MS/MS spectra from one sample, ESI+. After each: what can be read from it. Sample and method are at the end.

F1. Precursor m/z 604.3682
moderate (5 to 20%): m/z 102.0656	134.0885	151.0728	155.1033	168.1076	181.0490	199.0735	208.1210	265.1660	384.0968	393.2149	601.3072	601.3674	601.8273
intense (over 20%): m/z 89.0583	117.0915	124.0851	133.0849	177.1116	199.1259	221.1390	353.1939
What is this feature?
Composition C30H54NO11+; not identified further. A better scan would help confirm this. tR 208 s.

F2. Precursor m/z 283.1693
faint (up to 5%): m/z 96.0519	106.0450	108.0546	139.0998	183.0775	190.1302	193.0611	195.0749	197.0611	198.0355	199.0744	209.1113	212.0890	217.1163	224.1300	256.1579	281.1559
moderate (5 to 20%): m/z 121.0670	133.0654 [C9H9O+ (C10H14O lost)]	189.1273 [C13H17O+ (C6H6O lost)]
intense (over 20%): m/z 107.0488 [C7H7O+ (C12H16O lost)]	283.1688 [C19H23O2+ precursor]
What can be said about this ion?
Ion C19H23O2+, likely [M+H]+ of C19H22O2; structure open. A better scan would help confirm this. (p = 0.73). tR 206 s.

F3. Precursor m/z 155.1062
faint (up to 5%): m/z 81.0324 [C5H5O+ (C4H10O lost)]	82.0696	87.0486	94.9989	99.0816	107.0794	131.9759	152.9534
moderate (5 to 20%): m/z 81.0685	85.0267	93.0703 [C7H9+ (C2H6O2 lost)]	96.0935	99.0469	101.0584	113.0596 [C6H9O2+ (C3H6 lost)]	119.0861 [C9H11+ (2 H2O lost)]	127.1133	131.0476
intense (over 20%): m/z 95.0850 [C7H11+ (C2H4O2 lost)]	109.1017 [C8H13+ (CH2O2 lost)]	137.0968 [C9H13O+ (H2O lost)]	155.1057 [C9H15O2+ precursor]
Annotation?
Ion C9H15O2+, likely [M+H]+ of C9H14O2; structure open. Class: Lactones. A better scan would help confirm this. (p = 0.89). tR 201 s.
Structure candidates for C9H14O2 [M+H]+, most likely first: 0.14 5-pent-1-enyloxolan-2-one, CCCC=CC1CCC(=O)O1; 0.03 5-(3-methylbut-1-enyl)oxolan-2-one, CC(C)C=CC1CCC(=O)O1; 0.83 other

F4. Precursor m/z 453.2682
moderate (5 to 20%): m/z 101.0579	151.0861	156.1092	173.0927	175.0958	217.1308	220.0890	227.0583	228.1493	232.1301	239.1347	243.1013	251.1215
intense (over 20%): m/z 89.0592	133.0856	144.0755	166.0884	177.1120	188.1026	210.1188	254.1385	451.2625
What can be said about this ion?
Best ion formula, uncertain: C21H41O10+. A better scan would help confirm this. tR 204 s.

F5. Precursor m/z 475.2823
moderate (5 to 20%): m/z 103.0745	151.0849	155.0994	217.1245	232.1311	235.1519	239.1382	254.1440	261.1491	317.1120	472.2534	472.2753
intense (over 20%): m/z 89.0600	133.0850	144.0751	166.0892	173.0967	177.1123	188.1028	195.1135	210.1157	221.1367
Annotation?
By mass alone: 89.0600 C4H9O2+. tR 207 s.

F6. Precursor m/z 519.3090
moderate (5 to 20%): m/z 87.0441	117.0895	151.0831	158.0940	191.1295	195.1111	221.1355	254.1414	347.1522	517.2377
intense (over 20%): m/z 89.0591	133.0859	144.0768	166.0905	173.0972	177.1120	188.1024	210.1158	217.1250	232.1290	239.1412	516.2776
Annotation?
By mass alone: 133.0859 C6H13O3+, 89.0591 C4H9O2+, 87.0441 C4H7O2+. tR 211 s.

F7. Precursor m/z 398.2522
moderate (5 to 20%): m/z 101.0603 [C5H9O2+]	103.0719	111.0734	123.0748	124.0804	146.0953 [C10H12N+]	167.0705 [C9H11O3+]	168.1054	197.1165 [C11H17O3+]	199.1207	221.1359	225.1107 [C12H17O4+ (C9H19NO2 lost)]	228.1445	237.1373	307.1234	345.2432	396.2061
intense (over 20%): m/z 87.0451	89.0596	133.0855	155.0965	177.1119
What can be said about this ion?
Best ion formula, uncertain: C21H36NO6+. A better scan would help confirm this. (p = 0.77). tR 200 s.

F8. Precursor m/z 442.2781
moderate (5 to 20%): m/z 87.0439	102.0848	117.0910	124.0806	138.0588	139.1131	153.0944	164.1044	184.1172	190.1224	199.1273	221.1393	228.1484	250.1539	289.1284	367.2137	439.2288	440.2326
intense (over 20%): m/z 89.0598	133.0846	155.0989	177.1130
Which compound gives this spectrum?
Best ion formula, uncertain: C23H40NO7+. A better scan would help confirm this. tR 206 s.

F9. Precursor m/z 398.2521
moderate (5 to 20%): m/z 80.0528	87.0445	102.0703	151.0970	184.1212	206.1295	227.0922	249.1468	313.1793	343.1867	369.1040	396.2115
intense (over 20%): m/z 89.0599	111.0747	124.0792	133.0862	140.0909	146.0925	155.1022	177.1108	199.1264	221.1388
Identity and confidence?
Best ion formula, uncertain: C21H36NO6+. A better scan would help confirm this. tR 201 s.

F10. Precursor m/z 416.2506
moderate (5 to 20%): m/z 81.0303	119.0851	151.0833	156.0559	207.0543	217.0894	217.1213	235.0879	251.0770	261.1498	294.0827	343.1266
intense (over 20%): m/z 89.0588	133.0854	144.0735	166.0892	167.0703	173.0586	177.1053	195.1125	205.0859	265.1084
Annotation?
By mass alone: 167.0703 C9H11O3+, 119.0851 C9H11+. tR 208 s.

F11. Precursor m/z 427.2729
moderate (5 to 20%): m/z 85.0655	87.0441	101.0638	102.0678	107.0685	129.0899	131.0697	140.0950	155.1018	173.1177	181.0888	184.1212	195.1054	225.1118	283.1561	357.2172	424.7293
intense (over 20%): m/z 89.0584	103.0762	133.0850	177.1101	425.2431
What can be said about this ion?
Best ion formula, uncertain: C20H43O7S+. A better scan would help confirm this. tR 211 s.

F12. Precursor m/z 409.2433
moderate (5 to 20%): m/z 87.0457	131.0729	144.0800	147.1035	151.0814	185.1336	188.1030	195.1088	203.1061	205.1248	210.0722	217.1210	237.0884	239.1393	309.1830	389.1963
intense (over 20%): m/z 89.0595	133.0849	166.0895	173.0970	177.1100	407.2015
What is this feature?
Ion C19H37O9+, likely [M+H]+ of C19H36O9; structure open. tR 200 s.

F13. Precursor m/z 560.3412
moderate (5 to 20%): m/z 83.0873	87.0448 [C4H7O2+]	102.0683	117.0914 [C6H13O2+]	124.0805	134.0889	146.0919	168.1050	175.0951	178.1167	243.1489	249.1639 [C19H21+]	265.1682	287.1757	309.1854	557.2988
intense (over 20%): m/z 89.0590 [C4H9O2+]	133.0849 [C6H13O3+]	155.0986	177.1117	199.1262	221.1386 [C10H21O5+]
Best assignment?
Best ion formula, uncertain: C28H50NO10+. A better scan would help confirm this. (p = 0.85). tR 204 s.

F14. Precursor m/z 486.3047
moderate (5 to 20%): m/z 80.0531	85.0610	87.0457	134.0875	162.1052	164.1030	168.1061	175.0952 [C8H15O4+]	191.1292	199.1268	219.1381 [C14H19O2+]	243.1487	265.1681	309.1894 [C14H29O7+ (C11H15NO lost)]	483.2575
intense (over 20%): m/z 89.0602 [C4H9O2+]	102.0669	124.0792	133.0858 [C6H13O3+]	155.0987	177.1128	221.1412 [C13H19NO2+•]
What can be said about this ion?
Best ion formula, uncertain: C25H44NO8+. A better scan would help confirm this. (p = 0.88). tR 210 s.
Structure candidates for C25H45NO9 [M+H-H2O]+, most likely first: 0.20 Pederin, C=C1CC(OC)(C(O)C(=O)NC(OC)C2CC(O)C(C)(C)C(CC(COC)OC)O2)OC(C)C1C; 0.80 other

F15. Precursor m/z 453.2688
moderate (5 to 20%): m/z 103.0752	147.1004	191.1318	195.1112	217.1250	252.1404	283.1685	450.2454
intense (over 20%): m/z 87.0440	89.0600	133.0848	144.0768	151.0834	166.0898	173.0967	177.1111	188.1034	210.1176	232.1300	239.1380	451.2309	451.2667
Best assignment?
By mass alone: 103.0752 C5H11O2+, 89.0600 C4H9O2+, 87.0440 C4H7O2+. tR 205 s.

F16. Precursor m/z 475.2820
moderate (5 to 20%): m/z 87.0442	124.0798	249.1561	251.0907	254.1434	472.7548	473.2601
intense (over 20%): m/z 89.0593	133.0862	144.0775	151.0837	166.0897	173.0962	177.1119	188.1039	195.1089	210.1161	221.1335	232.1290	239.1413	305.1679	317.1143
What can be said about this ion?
By mass alone: 133.0862 C6H13O3+, 89.0593 C4H9O2+, 87.0442 C4H7O2+. tR 207 s.

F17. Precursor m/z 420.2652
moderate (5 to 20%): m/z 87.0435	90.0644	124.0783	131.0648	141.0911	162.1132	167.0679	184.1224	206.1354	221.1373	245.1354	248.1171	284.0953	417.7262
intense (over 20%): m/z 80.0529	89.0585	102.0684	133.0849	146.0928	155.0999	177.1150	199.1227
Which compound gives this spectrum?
By mass alone: 141.0911 C8H13O2+, 87.0435 C4H7O2+. tR 202 s.

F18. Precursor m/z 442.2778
moderate (5 to 20%): m/z 80.0562	87.0375	102.0671	103.0366	103.0698	129.0881	142.0936	146.0924	162.1058	168.1074	184.1204	206.1366	212.1320	221.1374 [C10H21O5+]	307.8348	439.7382	440.2296
intense (over 20%): m/z 89.0588 [C4H9O2+]	124.0804	133.0856 [C6H13O3+]	155.0977	177.1115
Which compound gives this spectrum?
Best ion formula, uncertain: C23H40NO7+. A better scan would help confirm this. (p = 0.83). tR 205 s.

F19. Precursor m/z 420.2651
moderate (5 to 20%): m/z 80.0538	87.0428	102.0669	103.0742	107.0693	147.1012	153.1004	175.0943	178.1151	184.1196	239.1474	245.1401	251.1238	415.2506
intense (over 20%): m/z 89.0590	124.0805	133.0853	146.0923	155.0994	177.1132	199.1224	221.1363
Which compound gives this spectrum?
By mass alone: 147.1012 C7H15O3+, 146.0923 C5H12N3O2+, 89.0590 C4H9O2+. tR 202 s.

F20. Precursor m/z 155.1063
faint (up to 5%): m/z 84.9639	95.0495 [C6H7O+ (C3H8O lost)]
moderate (5 to 20%): m/z 81.0337 [C5H5O+ (C4H10O lost)]	82.0861	85.0305	96.0878	99.0429	110.1054	111.0809 [C7H11O+ (C2H4O lost)]	114.0678	115.1077	119.0690	127.1159	131.9742	138.0987	153.0801
intense (over 20%): m/z 93.0720	95.0848 [C7H11+ (C2H4O2 lost)]	99.0786	109.1013 [C8H13+ (CH2O2 lost)]	137.0962 [C9H13O+ (H2O lost)]	155.1059 [C9H15O2+ precursor]
Which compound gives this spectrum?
Ion C9H15O2+, likely [M+H]+ of C9H14O2; structure open. A better scan would help confirm this. (p = 0.92). tR 202 s.
Structure candidates for C9H14O2 [M+H]+, most likely first: 0.30 Octahydrocoumarin, trans-(-)-, O=C1CCC2CCCCC2O1; 0.16 5-pent-1-enyloxolan-2-one, CCCC=CC1CCC(=O)O1; 0.04 5-(3-methylbut-1-enyl)oxolan-2-one, CC(C)C=CC1CCC(=O)O1; 0.03 5-(2,2-dimethylcyclopropyl)oxolan-2-one, CC1(C)CC1C1CCC(=O)O1; 0.47 other

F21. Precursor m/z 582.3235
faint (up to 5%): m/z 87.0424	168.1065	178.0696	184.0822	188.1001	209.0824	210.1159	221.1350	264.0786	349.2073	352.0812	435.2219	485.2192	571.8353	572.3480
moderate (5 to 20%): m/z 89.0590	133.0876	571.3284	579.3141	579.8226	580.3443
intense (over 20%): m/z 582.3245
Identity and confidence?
Best ion formula, uncertain: C28H49NNaO10+. This ion alone may not settle the call. tR 204 s.

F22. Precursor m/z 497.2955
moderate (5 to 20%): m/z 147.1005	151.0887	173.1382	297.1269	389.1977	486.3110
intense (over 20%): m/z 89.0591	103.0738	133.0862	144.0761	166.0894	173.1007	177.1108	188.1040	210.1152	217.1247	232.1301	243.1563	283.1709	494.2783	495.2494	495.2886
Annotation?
Best ion formula, uncertain: C23H45O11+. A better scan would help confirm this. Some main peaks are unassigned, so the spectrum may be mixed. tR 210 s.
